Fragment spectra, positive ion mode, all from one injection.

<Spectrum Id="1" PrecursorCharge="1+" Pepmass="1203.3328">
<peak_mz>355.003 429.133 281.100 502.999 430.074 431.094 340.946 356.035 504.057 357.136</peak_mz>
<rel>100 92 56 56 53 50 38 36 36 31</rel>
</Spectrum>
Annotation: Likely siloxane background ion. This scan alone may not settle the call. It comes off at 25.7 min.

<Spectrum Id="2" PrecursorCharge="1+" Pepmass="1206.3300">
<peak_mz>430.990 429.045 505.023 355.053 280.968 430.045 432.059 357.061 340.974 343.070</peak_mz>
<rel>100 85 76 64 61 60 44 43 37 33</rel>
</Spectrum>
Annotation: Likely siloxane background ion. This scan alone may not settle the call. It comes off at 25.8 min.

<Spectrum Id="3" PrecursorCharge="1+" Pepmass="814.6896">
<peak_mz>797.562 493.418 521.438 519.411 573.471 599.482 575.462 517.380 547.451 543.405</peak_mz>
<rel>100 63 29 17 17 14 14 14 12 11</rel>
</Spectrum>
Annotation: Ion formula probably C51H92NO6+. Some main peaks are unassigned, so the spectrum may be mixed. It comes off at 25.8 min.

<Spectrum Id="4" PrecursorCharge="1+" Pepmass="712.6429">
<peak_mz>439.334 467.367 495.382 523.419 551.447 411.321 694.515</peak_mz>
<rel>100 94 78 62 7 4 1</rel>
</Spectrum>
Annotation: Composition C43H86NO6+; not identified further. This scan alone may not settle the call. Some main peaks are unassigned, so the spectrum may be mixed. It comes off at 25.9 min.

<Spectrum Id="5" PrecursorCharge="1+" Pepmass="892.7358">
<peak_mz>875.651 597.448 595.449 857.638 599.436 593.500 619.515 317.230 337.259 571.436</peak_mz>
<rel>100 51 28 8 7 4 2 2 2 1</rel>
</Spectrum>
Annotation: Ion formula probably C57H98NO6+. Some main peaks are unassigned, so the spectrum may be mixed. It comes off at 25.9 min.

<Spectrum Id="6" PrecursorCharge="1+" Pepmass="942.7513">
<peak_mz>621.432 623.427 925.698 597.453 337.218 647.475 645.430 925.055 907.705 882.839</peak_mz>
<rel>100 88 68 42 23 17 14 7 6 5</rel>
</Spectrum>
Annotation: Ion formula probably C61H100NO6+. Some main peaks are unassigned, so the spectrum may be mixed. It comes off at 26.0 min.

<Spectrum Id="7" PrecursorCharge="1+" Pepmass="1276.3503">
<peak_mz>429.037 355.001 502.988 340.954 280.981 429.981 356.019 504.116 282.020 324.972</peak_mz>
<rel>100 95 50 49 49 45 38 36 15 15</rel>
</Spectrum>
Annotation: Likely siloxane background ion. This scan alone may not settle the call. It comes off at 26.1 min.

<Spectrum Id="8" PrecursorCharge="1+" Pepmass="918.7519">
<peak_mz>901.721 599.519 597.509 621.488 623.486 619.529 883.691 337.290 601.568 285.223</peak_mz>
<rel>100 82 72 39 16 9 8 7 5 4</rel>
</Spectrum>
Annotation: Ion formula probably C59H100NO6+. Class: Glycerolipids. It comes off at 26.2 min.
Peak assignments: 621.488: C41H65O4+ | 619.529: C39H71O5+ | 601.568: C44H73+ | 599.519: C43H67O+ | 597.509: C36H69O6+ | 337.290: C25H37+

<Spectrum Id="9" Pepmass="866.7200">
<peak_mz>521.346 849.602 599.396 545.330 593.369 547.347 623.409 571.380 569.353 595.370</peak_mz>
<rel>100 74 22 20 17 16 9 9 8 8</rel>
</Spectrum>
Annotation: Ion formula probably C55H96NO6+. Some main peaks are unassigned, so the spectrum may be mixed. It comes off at 26.2 min.

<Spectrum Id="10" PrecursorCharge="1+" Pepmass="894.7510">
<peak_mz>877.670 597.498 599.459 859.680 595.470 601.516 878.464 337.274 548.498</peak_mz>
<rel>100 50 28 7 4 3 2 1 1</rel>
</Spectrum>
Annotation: Ion formula probably C57H100NO6+. Some main peaks are unassigned, so the spectrum may be mixed. It comes off at 26.3 min.

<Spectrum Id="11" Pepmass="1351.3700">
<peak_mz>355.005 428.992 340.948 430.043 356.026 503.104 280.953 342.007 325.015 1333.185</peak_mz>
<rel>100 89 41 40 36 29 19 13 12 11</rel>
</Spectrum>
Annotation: Likely siloxane background ion. This scan alone may not settle the call. It comes off at 26.4 min.

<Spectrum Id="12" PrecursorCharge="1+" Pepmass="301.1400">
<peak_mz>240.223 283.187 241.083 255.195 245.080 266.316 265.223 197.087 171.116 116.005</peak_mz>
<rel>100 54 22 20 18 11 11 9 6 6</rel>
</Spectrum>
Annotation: Ion formula probably C16H22NaO4+. This scan alone may not settle the call. It comes off at 26.4 min.

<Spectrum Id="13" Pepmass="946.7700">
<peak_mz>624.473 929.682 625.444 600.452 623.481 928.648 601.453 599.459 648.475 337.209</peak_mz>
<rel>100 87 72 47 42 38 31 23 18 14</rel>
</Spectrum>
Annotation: Ion formula probably C61H102NO6+. It comes off at 26.4 min.

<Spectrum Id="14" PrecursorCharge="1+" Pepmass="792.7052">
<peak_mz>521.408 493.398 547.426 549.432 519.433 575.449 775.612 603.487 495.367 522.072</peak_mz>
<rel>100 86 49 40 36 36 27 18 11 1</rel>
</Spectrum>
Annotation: Ion formula probably C49H94NO6+. Some main peaks are unassigned, so the spectrum may be mixed. It comes off at 26.5 min.

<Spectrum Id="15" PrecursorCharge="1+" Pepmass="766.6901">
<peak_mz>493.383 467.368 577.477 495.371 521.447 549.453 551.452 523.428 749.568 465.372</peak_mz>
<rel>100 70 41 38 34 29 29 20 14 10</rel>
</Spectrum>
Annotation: Ion formula probably C47H92NO6+. This scan alone may not settle the call. Some main peaks are unassigned, so the spectrum may be mixed. It comes off at 26.6 min.

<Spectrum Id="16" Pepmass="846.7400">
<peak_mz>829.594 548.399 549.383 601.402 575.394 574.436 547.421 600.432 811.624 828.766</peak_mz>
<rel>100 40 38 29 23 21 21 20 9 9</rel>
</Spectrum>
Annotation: Ion formula probably C53H98NO6+. The selected precursor is its M+2 isotope peak. It comes off at 26.6 min.

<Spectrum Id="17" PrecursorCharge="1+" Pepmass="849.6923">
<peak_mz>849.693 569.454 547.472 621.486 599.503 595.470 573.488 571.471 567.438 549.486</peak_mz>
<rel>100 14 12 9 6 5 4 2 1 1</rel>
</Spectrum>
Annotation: Ion formula probably C53H94NaO6+. It comes off at 26.7 min.
Peak assignments: 849.693: precursor | 621.486: C39H66NaO4+ | 599.503: C39H67O4+ | 573.488: C37H65O4+ | 547.472: C35H63O4+

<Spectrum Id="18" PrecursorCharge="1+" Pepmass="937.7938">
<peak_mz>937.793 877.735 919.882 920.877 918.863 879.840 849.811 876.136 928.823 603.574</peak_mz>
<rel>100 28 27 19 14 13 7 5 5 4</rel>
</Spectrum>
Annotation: Ion formula probably C59H105N2O6+. This ion alone may not settle the call. It comes off at 26.8 min.

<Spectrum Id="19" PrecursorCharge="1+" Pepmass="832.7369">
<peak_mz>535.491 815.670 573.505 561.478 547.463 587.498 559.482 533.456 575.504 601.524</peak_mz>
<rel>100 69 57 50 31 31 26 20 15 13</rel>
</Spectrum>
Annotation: Composition C52H98NO6+; not identified further. It comes off at 26.9 min.

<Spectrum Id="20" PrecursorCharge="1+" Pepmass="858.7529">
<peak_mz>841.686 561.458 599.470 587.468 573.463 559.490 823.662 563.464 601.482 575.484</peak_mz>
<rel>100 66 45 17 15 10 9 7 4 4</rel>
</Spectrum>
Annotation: Ion formula probably C54H100NO6+. Some main peaks are unassigned, so the spectrum may be mixed. It comes off at 26.9 min.

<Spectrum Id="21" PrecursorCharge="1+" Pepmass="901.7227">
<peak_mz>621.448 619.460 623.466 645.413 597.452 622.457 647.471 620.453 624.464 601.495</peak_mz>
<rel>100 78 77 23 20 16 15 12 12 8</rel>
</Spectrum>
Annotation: Ion formula probably C57H98NaO6+. It comes off at 26.9 min.
Peak assignments: 597.452: C38H61O5+

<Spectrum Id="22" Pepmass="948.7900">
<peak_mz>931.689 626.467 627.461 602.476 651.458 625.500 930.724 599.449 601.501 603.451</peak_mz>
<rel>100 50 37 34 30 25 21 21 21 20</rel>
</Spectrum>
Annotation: Ion formula probably C61H104NO6+. The selected precursor is its M+2 isotope peak. It comes off at 26.9 min.

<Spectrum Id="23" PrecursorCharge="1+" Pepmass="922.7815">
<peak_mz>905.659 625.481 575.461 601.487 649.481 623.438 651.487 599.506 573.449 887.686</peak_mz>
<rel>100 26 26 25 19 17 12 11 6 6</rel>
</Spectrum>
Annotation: Ion formula probably C59H104NO6+. Some main peaks are unassigned, so the spectrum may be mixed. It comes off at 27.0 min.

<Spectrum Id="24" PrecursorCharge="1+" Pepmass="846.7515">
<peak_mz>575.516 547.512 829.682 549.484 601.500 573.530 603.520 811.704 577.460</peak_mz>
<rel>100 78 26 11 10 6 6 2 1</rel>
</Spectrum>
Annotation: Composition C53H100NO6+; not identified further. This scan alone may not settle the call. It comes off at 27.1 min.

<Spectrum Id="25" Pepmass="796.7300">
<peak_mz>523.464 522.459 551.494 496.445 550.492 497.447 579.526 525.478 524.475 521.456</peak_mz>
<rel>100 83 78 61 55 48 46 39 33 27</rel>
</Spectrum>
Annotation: Unknown. It comes off at 27.1 min.

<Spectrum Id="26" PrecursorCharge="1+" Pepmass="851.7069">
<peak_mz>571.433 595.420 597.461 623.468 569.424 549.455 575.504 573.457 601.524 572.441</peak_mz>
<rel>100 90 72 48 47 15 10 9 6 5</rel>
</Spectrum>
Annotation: Composition C53H96NaO6+; not identified further. This scan alone may not settle the call. It comes off at 27.2 min.

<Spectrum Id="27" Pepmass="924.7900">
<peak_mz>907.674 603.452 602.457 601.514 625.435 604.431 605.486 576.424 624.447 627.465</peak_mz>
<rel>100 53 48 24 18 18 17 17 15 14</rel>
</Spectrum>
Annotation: Composition C59H104NO6+; not identified further. The selected precursor is its M+2 isotope peak. It comes off at 27.2 min.

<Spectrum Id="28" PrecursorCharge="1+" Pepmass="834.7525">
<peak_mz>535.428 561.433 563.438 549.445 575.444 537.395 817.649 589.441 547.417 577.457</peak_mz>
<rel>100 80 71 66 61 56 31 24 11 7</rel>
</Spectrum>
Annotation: Ion formula probably C52H100NO6+. Some main peaks are unassigned, so the spectrum may be mixed. It comes off at 27.3 min.

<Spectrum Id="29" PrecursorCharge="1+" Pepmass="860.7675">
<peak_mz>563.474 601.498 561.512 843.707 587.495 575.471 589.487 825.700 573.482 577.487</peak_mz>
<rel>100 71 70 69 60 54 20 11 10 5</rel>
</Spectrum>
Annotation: Ion formula probably C54H102NO6+. Some main peaks are unassigned, so the spectrum may be mixed. It comes off at 27.4 min.

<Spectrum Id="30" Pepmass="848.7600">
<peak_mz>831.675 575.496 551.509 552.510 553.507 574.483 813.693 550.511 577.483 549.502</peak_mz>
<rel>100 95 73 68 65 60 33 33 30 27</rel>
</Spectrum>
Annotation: Composition C53H100NO6+; not identified further. The selected precursor is its M+2 isotope peak. It comes off at 27.4 min.

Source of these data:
Instrument: LTQ Velos ETD
Study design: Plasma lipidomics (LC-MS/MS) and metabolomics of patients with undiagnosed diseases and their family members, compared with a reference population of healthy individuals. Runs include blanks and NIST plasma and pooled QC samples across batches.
Run type: pooled QC
Method: LC-MS/MS lipidomics, positive mode
Dataset: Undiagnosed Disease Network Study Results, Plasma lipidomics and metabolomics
